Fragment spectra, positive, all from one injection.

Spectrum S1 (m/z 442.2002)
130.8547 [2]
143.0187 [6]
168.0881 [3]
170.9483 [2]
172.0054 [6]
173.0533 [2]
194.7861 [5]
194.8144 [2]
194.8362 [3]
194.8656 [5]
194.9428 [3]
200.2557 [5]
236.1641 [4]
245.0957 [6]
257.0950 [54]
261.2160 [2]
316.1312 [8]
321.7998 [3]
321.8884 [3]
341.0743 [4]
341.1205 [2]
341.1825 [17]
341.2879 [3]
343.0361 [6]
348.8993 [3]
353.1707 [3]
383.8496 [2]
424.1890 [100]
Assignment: Losses from the precursor: H2O to 424.1890. Formula candidates: C20H32N3O6S+ 0.60. Top candidate: [M+H]+ of C20H31N3O6S. Assuming C20H32N3O6S+: main product ions: 424.1890 C20H30N3O5S+, 316.1312 C13H22N3O4S+, 257.0950 C11H17N2O3S+, 172.0054 C6H6NO3S+. Retention time: 5.6 min.

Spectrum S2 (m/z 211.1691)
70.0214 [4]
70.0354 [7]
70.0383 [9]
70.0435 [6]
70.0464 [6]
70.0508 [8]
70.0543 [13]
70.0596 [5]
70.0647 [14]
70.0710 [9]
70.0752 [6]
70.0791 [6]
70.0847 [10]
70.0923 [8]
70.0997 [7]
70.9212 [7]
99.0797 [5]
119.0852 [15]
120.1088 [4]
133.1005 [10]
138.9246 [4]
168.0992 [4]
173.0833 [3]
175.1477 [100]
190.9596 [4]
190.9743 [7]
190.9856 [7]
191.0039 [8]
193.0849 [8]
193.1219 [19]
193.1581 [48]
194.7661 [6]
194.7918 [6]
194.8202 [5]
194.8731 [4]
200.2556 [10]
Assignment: Losses from the precursor: H2O to 193.1581, 2 H2O to 175.1477. Retention time: 5.8 min.

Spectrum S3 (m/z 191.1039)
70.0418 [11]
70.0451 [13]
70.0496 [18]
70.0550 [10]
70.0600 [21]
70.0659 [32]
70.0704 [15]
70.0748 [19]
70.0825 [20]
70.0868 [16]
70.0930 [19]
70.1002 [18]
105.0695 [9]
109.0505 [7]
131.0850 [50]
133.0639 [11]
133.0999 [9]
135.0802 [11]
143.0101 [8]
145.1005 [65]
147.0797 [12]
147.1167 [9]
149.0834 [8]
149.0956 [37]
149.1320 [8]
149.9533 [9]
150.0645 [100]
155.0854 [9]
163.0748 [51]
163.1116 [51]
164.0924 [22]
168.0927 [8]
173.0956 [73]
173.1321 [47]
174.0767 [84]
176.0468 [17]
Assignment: Ion C8H11N6+, likely [M+H]+ of C8H10N6; structure open. Retention time: 5.9 min.

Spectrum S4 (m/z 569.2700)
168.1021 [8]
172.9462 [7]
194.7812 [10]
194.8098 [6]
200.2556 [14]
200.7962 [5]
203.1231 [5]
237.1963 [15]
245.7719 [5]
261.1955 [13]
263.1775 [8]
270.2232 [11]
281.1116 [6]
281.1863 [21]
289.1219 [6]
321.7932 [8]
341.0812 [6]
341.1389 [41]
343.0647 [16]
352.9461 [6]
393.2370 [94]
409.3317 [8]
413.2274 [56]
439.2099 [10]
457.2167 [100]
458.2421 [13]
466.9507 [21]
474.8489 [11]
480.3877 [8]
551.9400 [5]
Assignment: Losses from the precursor: C6H8O6 to 393.2370. Retention time: 5.9 min.

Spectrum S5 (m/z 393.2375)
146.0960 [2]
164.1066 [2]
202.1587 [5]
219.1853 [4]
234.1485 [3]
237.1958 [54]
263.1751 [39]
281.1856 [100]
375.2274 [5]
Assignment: [M+H]+ of C21H32N2O5; best candidate, uncertain: CC(C)CNCC(O)C(Cc1ccccc1)NC(=O)OC1COC2OCCC12. Class: Benzene and substituted derivatives. Retention time: 6.0 min.
Ranked candidates for C21H32N2O5 [M+H]+: CC(C)CNCC(O)C(Cc1ccccc1)NC(=O)OC1COC2OCCC12 0.51; not listed 0.49
Assigned peaks: 202.1587 C14H20N+; 237.1958 C14H25N2O+; 263.1751 C15H23N2O2+; 281.1856 C15H25N2O3+; 375.2274 C21H31N2O4+ (loss of H2O)

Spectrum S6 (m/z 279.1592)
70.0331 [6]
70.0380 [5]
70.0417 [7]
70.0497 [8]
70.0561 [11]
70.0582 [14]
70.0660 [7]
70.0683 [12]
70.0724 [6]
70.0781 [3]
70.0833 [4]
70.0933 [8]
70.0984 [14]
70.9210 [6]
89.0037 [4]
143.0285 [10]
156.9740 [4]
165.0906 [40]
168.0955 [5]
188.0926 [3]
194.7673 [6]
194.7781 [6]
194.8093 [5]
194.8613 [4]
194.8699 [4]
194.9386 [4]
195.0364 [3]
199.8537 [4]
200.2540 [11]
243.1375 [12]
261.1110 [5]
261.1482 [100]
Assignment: Likely alpha-Cehc, Cc1c(C)c2c(c(C)c1O)CCC(C)(CCC(=O)O)O2 or a close isomer (C16H22O4, [M+H]+). Class: Benzopyrans. Retention time: 6.1 min.
Ranked candidates for C16H22O4 [M+H]+: alpha-Cehc, Cc1c(C)c2c(c(C)c1O)CCC(C)(CCC(=O)O)O2 0.43; alpha-tocopheronolactone, Cc1c(C)c(O)c(CCC2(C)CCC(=O)O2)c(C)c1O 0.07; not listed 0.50
Assigned peaks: 165.0906 C10H13O2+; 243.1375 C16H19O2+ (loss of 2 H2O); 261.1482 C16H21O3+ (loss of H2O)

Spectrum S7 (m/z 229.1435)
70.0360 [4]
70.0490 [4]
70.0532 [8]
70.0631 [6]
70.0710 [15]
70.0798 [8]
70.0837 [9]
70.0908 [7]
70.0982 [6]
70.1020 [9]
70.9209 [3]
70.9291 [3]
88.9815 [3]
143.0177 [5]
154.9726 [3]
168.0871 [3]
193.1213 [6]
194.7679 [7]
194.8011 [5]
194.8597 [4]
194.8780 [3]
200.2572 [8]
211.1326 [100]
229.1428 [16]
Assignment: Ion formula probably C12H21O4+. Retention time: 6.3 min.
Assigned peaks: 193.1213 C12H17O2+ (loss of 2 H2O); 211.1326 C12H19O3+ (loss of H2O); 229.1428 C12H21O4+ precursor

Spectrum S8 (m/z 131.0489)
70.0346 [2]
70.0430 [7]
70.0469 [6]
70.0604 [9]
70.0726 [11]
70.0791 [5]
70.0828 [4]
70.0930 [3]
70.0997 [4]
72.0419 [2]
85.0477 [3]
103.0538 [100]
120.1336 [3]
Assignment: Ion C9H7O+, likely [M+H]+ of C9H6O; structure open. Retention time: 6.5 min.
Assigned peaks: 103.0538 C8H7+ (loss of CO)

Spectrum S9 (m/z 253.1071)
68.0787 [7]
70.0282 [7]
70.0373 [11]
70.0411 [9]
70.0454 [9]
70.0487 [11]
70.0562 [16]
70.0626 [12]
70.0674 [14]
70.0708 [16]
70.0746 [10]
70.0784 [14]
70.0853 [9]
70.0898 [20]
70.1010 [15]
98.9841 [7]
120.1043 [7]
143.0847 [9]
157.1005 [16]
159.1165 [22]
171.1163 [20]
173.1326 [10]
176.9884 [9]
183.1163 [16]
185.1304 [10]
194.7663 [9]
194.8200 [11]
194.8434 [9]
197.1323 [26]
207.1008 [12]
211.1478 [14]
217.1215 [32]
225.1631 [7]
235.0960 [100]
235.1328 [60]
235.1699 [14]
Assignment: Ion C13H17O5+, likely [M+H]+ of C13H16O5; structure open. Some main peaks are unassigned, so the spectrum may be mixed. Retention time: 6.6 min.

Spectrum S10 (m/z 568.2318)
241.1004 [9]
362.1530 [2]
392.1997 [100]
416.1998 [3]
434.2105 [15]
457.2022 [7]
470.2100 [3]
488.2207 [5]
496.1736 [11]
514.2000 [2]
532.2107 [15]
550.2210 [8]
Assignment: Losses from the precursor: 2 H2O to 532.2107, C6H8O6 to 392.1997. Formula candidates: C34H34NO7+ 0.83; C26H38N3O9S+ 0.14. Assuming C34H34NO7+: assigned ions: 550.2210 C34H32NO6+, 532.2107 C34H30NO5+, 496.1736 C30H26NO6+, 488.2207 C33H30NO3+, 434.2105 C30H28NO2+, 392.1997 C28H26NO+, 241.1004 C19H13+. Retention time: 6.7 min.

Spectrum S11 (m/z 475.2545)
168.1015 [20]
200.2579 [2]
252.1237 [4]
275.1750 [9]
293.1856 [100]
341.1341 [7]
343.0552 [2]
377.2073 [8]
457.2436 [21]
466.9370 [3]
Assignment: Ion formula probably C24H35N4O6+. Retention time: 6.9 min.
Assigned peaks: 168.1015 C9H14NO2+; 275.1750 C16H23N2O2+; 293.1856 C16H25N2O3+; 377.2073 C20H29N2O5+ (loss of C4H6N2O); 457.2436 C24H33N4O5+ (loss of H2O)

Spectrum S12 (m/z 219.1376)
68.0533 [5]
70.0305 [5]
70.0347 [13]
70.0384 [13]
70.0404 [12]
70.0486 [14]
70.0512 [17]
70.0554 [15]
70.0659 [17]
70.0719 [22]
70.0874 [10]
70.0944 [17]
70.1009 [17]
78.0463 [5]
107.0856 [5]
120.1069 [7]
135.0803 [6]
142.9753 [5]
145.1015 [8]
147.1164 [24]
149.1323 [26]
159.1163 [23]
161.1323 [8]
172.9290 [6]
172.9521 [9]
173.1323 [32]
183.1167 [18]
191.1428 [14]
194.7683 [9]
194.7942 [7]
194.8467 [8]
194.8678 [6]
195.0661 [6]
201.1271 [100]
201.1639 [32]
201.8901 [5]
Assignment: Losses from the precursor: H2O to 201.1271, 2 H2O to 183.1167, CH2O2 to 173.1323, C2H4O2 to 159.1163. Retention time: 7.0 min.

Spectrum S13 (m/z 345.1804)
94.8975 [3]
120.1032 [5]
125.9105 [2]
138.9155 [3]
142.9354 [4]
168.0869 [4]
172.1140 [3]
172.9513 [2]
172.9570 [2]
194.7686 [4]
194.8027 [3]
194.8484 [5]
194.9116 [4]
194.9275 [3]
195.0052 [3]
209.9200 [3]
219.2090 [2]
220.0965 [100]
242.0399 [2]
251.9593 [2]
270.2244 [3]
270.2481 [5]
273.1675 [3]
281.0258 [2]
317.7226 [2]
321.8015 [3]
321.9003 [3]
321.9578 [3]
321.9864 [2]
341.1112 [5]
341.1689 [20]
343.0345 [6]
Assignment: Ion C19H25N2O4+, likely [M+H]+ of C19H24N2O4; structure open. Retention time: 7.1 min.
Assigned peaks: 220.0965 C12H14NO3+

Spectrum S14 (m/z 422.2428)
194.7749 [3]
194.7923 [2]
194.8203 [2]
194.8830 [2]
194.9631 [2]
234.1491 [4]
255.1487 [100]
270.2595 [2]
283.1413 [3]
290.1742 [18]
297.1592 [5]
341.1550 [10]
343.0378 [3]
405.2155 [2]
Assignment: Ion C25H32N3O3+, likely [M+H]+ of C25H31N3O3; structure open. Retention time: 7.3 min.
Assigned peaks: 255.1487 C16H19N2O+; 290.1742 C17H24NO3+; 297.1592 C18H21N2O2+

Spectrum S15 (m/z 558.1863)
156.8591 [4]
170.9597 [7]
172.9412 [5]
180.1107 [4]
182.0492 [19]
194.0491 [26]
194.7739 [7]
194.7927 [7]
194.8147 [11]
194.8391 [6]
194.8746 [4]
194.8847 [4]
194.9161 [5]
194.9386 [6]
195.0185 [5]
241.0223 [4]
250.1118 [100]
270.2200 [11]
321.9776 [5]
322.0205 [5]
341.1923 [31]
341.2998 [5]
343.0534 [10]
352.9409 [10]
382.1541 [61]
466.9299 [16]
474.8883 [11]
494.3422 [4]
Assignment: Ion formula probably C22H32N5O10S+. Retention time: 7.6 min.
Assigned peaks: 170.9597 C2H3O7S+; 182.0492 C6H8N5S+; 194.0491 C7H8N5S+; 250.1118 C11H16N5S+; 270.2200 C19H28N+; 343.0534 C8H15N4O9S+; 382.1541 C16H24N5O4S+

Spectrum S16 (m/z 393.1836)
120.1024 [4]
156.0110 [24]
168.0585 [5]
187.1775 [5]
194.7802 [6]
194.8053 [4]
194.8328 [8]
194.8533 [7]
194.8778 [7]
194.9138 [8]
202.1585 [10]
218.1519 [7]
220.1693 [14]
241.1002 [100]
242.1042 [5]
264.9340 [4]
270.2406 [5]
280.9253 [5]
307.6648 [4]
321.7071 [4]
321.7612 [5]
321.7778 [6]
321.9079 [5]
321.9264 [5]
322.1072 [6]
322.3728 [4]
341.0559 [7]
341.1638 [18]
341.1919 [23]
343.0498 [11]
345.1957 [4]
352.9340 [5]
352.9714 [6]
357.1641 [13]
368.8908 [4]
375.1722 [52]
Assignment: Ion formula probably C20H29N2O4S+. Retention time: 7.8 min.
Assigned peaks: 120.1024 C5H14NO2+; 156.0110 C6H6NO2S+; 202.1585 C14H20N+; 220.1693 C14H22NO+; 341.1638 C17H27NO4S+•; 375.1722 C20H27N2O3S+ (loss of H2O)

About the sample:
Organism or sample type: Homo sapiens
Instrument: LTQ Orbitrap
Study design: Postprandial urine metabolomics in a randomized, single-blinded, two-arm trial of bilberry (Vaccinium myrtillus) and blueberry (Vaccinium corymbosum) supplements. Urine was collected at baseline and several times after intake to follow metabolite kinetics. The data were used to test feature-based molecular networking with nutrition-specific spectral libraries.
Run details: material: urine; treatment: blueberry (Vaccinium corymbosum) supplement; time: 48 h; method: positive ionization, DDA, LTQ Orbitrap
Dataset: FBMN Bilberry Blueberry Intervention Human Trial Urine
